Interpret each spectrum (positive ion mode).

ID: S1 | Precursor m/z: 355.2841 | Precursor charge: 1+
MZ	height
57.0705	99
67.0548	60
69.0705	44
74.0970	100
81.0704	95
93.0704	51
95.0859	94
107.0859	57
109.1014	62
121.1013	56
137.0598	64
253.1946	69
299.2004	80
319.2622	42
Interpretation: The ion is C21H39O4+. Observed at 6.2 min.
Peak formulas, by exact mass: 253.1946 C19H25+ (loss of C2H14O4); 137.0598 C8H9O2+; 109.1014 C8H13+; 107.0859 C8H11+; 95.0859 C7H11+; 93.0704 C7H9+; 81.0704 C6H9+; 69.0705 C5H9+; 67.0548 C5H7+; 57.0705 C4H9+

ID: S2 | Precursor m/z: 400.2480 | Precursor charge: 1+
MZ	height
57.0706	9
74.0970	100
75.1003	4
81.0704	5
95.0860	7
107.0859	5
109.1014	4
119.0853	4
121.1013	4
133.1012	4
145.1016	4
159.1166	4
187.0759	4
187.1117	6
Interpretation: Low-mass fragments fit 107.0859 C8H11+, 95.0860 C7H11+. Observed at 6.3 min.

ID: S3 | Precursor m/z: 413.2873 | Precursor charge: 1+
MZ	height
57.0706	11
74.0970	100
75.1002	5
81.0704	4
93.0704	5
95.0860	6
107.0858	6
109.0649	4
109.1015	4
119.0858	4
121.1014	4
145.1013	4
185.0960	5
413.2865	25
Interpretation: Best ion formula, uncertain: C21H42NaO6+. This ion alone may not settle the call. Much of the strong signal is not assigned to this ion. Observed at 6.2 min.

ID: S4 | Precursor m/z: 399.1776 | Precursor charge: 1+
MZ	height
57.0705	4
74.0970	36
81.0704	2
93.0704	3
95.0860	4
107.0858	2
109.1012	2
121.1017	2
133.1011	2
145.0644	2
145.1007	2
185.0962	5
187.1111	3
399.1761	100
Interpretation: C21H28NaO6+; most likely C21H28O6 as [M+Na]+. No structure assigned. Observed at 6.3 min.

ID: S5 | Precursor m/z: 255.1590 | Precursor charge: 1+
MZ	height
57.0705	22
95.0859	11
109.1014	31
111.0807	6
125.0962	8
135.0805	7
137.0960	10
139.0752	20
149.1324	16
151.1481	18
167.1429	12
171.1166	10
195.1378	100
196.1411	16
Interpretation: C14H23O4+; most likely C14H22O4 as [M+H]+. No structure assigned. Observed at 6.2 min.
Peak formulas, by exact mass: 195.1378 C12H19O2+ (loss of C2H4O2); 167.1429 C11H19O+ (loss of C3H4O3); 151.1481 C11H19+ (loss of C3H4O4); 149.1324 C11H17+ (loss of C3H6O4); 139.0752 C8H11O2+ (loss of C6H12O2); 137.0960 C9H13O+ (loss of C5H10O3); 135.0805 C9H11O+ (loss of C5H12O3); 125.0962 C8H13O+ (loss of C6H10O3); 111.0807 C7H11O+ (loss of C7H12O3); 109.1014 C8H13+ (loss of C6H10O4); 95.0859 C7H11+ (loss of C7H12O4); 57.0705 C4H9+ (loss of C10H14O4)

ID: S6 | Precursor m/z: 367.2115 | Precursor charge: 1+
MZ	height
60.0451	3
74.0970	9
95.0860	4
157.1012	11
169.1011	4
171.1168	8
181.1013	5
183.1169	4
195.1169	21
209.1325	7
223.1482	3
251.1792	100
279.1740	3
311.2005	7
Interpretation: Best ion formula, uncertain: C20H31O6+. Observed at 6.4 min.
Peak formulas, by exact mass: 251.1792 C19H23+ (loss of CH8O6); 195.1169 C15H15+ (loss of C5H16O6); 181.1013 C14H13+ (loss of C6H18O6); 95.0860 C7H11+

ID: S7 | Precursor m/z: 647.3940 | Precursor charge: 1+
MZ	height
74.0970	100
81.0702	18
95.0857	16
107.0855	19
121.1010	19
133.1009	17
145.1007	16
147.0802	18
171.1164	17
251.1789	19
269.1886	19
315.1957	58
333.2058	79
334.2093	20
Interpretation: The ion is C40H55O7+. This ion alone may not settle the call. Observed at 6.0 min.
Peak formulas, by exact mass: 333.2058 C20H29O4+; 315.1957 C20H27O3+; 251.1789 C19H23+; 107.0855 C8H11+; 95.0857 C7H11+; 81.0702 C6H9+

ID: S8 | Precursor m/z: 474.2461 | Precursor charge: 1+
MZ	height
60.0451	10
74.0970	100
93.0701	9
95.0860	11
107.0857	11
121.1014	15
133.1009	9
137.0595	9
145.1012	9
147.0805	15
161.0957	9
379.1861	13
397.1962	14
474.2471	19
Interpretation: Low-mass fragments fit 107.0857 C8H11+, 95.0860 C7H11+, 93.0701 C7H9+, 74.0970 C4H12N+. Observed at 6.1 min.

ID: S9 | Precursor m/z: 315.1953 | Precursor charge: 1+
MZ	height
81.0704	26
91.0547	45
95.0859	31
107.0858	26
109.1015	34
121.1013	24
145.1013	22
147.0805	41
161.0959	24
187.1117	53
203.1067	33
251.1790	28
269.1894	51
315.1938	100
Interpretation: Precursor loses CH2O2 to 269.1894, CH2O2 + H2O to 251.1790. Low-mass fragments fit 161.0959 C11H13O+, 109.1015 C8H13+, 107.0858 C8H11+, 95.0859 C7H11+, 91.0547 C7H7+, 81.0704 C6H9+. Commonly read as 91.0547 (benzyl or tropylium), though other structures fit. Observed at 6.1 min.

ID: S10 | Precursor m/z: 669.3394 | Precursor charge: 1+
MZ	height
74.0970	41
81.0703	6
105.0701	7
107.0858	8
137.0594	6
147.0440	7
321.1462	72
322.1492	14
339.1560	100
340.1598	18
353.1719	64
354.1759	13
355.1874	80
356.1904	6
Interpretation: C39H50NaO8+; most likely C39H50O8 as [M+Na]+. No structure assigned. Observed at 6.0 min.
Peak formulas, by exact mass: 355.1874 C20H28NaO4+; 353.1719 C20H26NaO4+; 321.1462 C19H22NaO3+; 147.0440 C9H7O2+; 137.0594 C8H9O2+; 107.0858 C8H11+; 105.0701 C8H9+; 81.0703 C6H9+

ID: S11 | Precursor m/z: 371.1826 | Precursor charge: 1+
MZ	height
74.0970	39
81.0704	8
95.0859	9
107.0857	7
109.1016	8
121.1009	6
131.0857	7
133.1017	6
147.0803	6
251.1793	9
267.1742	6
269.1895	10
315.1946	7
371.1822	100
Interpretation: C20H28NaO5+; most likely C20H28O5 as [M+Na]+. No structure assigned. Observed at 6.1 min.
Peak formulas, by exact mass: 371.1822 C20H28NaO5+ (precursor); 269.1895 C19H25O+ (loss of CH3NaO4); 267.1742 C19H23O+ (loss of CH5NaO4); 251.1793 C19H23+ (loss of CH5NaO5); 109.1016 C8H13+; 107.0857 C8H11+; 95.0859 C7H11+; 81.0704 C6H9+

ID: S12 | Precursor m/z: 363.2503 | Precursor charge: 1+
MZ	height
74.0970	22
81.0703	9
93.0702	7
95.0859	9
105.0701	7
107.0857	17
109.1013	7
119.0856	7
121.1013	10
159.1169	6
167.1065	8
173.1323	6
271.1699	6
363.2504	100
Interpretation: C20H36NaO4+; most likely C20H36O4 as [M+Na]+. No structure assigned. Observed at 6.3 min.
Peak formulas, by exact mass: 363.2504 C20H36NaO4+ (precursor); 167.1065 C10H15O2+ (loss of C10H21NaO2); 119.0856 C9H11+; 109.1013 C8H13+; 107.0857 C8H11+; 105.0701 C8H9+; 95.0859 C7H11+; 93.0702 C7H9+; 81.0703 C6H9+

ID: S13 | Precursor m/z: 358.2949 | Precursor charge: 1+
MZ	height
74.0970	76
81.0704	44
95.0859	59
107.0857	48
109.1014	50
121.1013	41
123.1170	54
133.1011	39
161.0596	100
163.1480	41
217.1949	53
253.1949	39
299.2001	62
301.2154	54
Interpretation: The ion is C20H40NO4+. Observed at 6.1 min.
Peak formulas, by exact mass: 163.1480 C12H19+ (loss of C8H21NO4); 109.1014 C8H13+; 107.0857 C8H11+; 95.0859 C7H11+; 81.0704 C6H9+

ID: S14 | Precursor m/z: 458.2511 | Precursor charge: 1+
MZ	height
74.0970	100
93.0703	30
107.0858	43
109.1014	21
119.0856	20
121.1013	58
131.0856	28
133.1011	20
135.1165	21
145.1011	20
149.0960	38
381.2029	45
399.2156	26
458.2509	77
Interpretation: Best ion formula, uncertain: C24H37NNaO6+. This ion alone may not settle the call. Observed at 6.3 min.
Peak formulas, by exact mass: 458.2509 C24H37NNaO6+ (precursor); 399.2156 C22H32NaO5+ (loss of C2H5NO); 119.0856 C9H11+; 109.1014 C8H13+; 107.0858 C8H11+; 93.0703 C7H9+; 74.0970 C4H12N+

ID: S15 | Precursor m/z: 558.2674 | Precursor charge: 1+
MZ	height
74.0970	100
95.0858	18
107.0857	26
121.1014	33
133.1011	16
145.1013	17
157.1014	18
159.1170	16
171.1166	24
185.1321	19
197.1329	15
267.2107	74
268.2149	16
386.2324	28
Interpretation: Low-mass fragments fit 107.0857 C8H11+, 95.0858 C7H11+. Observed at 6.3 min.

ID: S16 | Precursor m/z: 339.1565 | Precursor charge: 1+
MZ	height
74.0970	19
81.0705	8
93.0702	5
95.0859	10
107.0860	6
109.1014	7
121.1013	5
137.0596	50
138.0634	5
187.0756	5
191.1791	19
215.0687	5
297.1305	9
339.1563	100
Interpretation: C19H24NaO4+; most likely C19H24O4 as [M+Na]+. No structure assigned. Observed at 6.3 min.
Peak formulas, by exact mass: 339.1563 C19H24NaO4+ (precursor); 215.0687 C11H12NaO3+ (loss of C8H12O); 187.0756 C12H11O2+ (loss of C7H13NaO2); 137.0596 C8H9O2+; 109.1014 C8H13+; 107.0860 C8H11+; 95.0859 C7H11+; 93.0702 C7H9+; 81.0705 C6H9+

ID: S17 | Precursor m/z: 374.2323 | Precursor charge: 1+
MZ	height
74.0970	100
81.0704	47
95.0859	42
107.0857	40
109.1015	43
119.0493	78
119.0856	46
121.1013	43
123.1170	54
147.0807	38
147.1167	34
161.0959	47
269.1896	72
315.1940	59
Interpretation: Best ion formula, uncertain: C22H32NO4+. Observed at 6.1 min.
Peak formulas, by exact mass: 269.1896 C19H25O+ (loss of C3H7NO3); 161.0959 C11H13O+; 119.0856 C9H11+; 119.0493 C8H7O+; 109.1015 C8H13+; 107.0857 C8H11+; 95.0859 C7H11+; 81.0704 C6H9+; 74.0970 C4H12N+

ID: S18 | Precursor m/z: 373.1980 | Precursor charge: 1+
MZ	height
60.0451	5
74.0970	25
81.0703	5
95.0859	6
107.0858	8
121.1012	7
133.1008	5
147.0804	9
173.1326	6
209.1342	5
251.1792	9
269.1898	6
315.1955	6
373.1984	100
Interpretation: C20H30NaO5+; most likely C20H30O5 as [M+Na]+. No structure assigned. Likely class: Prenol lipids. Observed at 6.0 min.
Peak formulas, by exact mass: 373.1984 C20H30NaO5+ (precursor); 315.1955 C20H27O3+ (loss of H3NaO2); 269.1898 C19H25O+ (loss of CH5NaO4); 251.1792 C19H23+ (loss of CH7NaO5); 107.0858 C8H11+; 95.0859 C7H11+; 81.0703 C6H9+

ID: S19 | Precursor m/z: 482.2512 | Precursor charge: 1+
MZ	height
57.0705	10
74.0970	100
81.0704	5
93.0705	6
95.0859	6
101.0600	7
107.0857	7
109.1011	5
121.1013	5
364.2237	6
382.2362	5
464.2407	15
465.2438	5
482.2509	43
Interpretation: Best ion formula, uncertain: C26H37NNaO6+. This ion alone may not settle the call. Observed at 6.2 min.
Peak formulas, by exact mass: 482.2509 C26H37NNaO6+ (precursor); 464.2407 C26H35NNaO5+ (loss of H2O); 382.2362 C22H33NNaO3+ (loss of C4H4O3); 109.1011 C8H13+; 107.0857 C8H11+; 101.0600 C5H9O2+; 95.0859 C7H11+; 93.0705 C7H9+; 81.0704 C6H9+; 74.0970 C4H12N+; 57.0705 C4H9+

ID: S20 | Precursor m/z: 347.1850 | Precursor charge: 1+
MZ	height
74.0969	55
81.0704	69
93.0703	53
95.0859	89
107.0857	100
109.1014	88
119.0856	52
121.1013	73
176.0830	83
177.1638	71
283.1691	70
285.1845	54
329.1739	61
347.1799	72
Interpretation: Precursor loses CH2O2 + H2O to 283.1691. Low-mass fragments fit 119.0856 C9H11+, 109.1014 C8H13+, 107.0857 C8H11+, 95.0859 C7H11+, 93.0703 C7H9+, 81.0704 C6H9+, 74.0969 C4H12N+. Observed at 6.1 min.

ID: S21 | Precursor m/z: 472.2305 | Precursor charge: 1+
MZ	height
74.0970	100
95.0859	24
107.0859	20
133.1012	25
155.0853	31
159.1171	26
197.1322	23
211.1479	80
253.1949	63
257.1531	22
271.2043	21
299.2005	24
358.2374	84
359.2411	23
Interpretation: Low-mass fragments fit 155.0853 C12H11+, 107.0859 C8H11+, 95.0859 C7H11+, 74.0970 C4H12N+. Observed at 6.3 min.

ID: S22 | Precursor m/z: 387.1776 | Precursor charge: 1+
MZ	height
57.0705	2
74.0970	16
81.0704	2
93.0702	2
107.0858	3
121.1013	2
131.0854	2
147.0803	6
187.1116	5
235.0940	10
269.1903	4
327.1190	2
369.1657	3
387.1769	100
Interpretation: C20H28NaO6+; most likely C20H28O6 as [M+Na]+. No structure assigned. Observed at 6.3 min.
Peak formulas, by exact mass: 387.1769 C20H28NaO6+ (precursor); 269.1903 C19H25O+ (loss of CH3NaO5); 235.0940 C11H16NaO4+ (loss of C9H12O2); 187.1116 C13H15O+; 107.0858 C8H11+; 93.0702 C7H9+; 81.0704 C6H9+; 57.0705 C4H9+

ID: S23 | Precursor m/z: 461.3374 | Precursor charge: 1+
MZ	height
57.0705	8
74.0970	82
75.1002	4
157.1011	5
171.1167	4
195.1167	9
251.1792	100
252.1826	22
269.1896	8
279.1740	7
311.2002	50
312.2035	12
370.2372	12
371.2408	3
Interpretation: Best ion formula, uncertain: C30H46NaO2+. This ion alone may not settle the call. Observed at 6.4 min.
Peak formulas, by exact mass: 311.2002 C21H27O2+ (loss of C9H19Na); 279.1740 C20H23O+ (loss of C10H23NaO); 269.1896 C19H25O+ (loss of C11H21NaO); 251.1792 C19H23+; 195.1167 C15H15+; 57.0705 C4H9+

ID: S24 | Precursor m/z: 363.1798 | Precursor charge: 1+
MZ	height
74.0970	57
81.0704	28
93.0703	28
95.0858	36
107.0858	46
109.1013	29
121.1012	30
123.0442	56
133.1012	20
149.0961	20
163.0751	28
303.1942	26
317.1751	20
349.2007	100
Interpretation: C20H27O6+; most likely C20H26O6 as [M+H]+. No structure assigned. Observed at 6.0 min.
Peak formulas, by exact mass: 317.1751 C19H25O4+ (loss of CH2O2); 163.0751 C10H11O2+; 123.0442 C7H7O2+; 109.1013 C8H13+; 107.0858 C8H11+; 95.0858 C7H11+; 93.0703 C7H9+; 81.0704 C6H9+

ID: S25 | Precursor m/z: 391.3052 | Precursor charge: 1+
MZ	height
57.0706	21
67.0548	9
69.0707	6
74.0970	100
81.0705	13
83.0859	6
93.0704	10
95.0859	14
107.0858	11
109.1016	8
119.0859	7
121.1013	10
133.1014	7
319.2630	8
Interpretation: Best ion formula, uncertain: C21H43O6+. A better scan would help confirm this. Much of the strong signal is not assigned to this ion. Observed at 6.2 min.

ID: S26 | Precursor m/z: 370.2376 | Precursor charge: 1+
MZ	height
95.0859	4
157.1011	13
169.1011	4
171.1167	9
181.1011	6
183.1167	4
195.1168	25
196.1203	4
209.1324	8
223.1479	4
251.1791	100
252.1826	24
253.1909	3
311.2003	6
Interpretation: Best ion formula, uncertain: C23H32NO3+. Observed at 6.4 min.
Peak formulas, by exact mass: 311.2003 C21H27O2+ (loss of C2H5NO); 251.1791 C19H23+ (loss of C4H9NO3); 209.1324 C16H17+ (loss of C7H15NO3); 195.1168 C15H15+ (loss of C8H17NO3); 183.1167 C14H15+ (loss of C9H17NO3); 181.1011 C14H13+ (loss of C9H19NO3); 169.1011 C13H13+

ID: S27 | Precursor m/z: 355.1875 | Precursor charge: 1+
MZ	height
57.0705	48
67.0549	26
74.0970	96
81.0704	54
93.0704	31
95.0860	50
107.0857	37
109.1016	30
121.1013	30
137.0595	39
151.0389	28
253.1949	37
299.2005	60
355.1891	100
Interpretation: C20H28NaO4+; most likely C20H28O4 as [M+Na]+. No structure assigned. Observed at 6.1 min.
Peak formulas, by exact mass: 355.1891 C20H28NaO4+ (precursor); 253.1949 C19H25+ (loss of CH3NaO4); 151.0389 C8H7O3+; 137.0595 C8H9O2+; 109.1016 C8H13+; 107.0857 C8H11+; 95.0860 C7H11+; 93.0704 C7H9+; 81.0704 C6H9+; 67.0549 C5H7+; 57.0705 C4H9+

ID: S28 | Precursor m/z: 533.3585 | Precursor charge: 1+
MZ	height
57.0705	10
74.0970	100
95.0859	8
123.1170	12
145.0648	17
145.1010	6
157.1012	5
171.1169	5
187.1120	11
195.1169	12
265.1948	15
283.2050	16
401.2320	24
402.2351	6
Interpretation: Candidate ion formulas, none certain: C30H49N2O6+ (85% of fragment height). Low-mass fragments fit 95.0859 C7H11+, 74.0970 C4H12N+. Observed at 6.2 min.

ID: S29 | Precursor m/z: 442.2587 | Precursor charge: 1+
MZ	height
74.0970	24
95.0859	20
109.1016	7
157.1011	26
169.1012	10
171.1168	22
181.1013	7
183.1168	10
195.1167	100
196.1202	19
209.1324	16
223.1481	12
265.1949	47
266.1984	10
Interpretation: Best ion formula, uncertain: C26H36NO5+. Observed at 6.2 min.
Peak formulas, by exact mass: 265.1949 C20H25+ (loss of C6H11NO5); 223.1481 C17H19+; 209.1324 C16H17+; 195.1167 C15H15+; 183.1168 C14H15+; 181.1013 C14H13+; 169.1012 C13H13+; 109.1016 C8H13+; 95.0859 C7H11+; 74.0970 C4H12N+

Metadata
Source given for the study: environmental samples
Acquired on: Q Exactive HF
Preparation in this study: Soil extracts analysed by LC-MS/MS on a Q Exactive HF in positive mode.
Run details: method: positive mode LC-MS/MS, Q Exactive HF; material: forest soil; setting: forest
Study: Tuebingen Forest Soil Meta-Metabolome
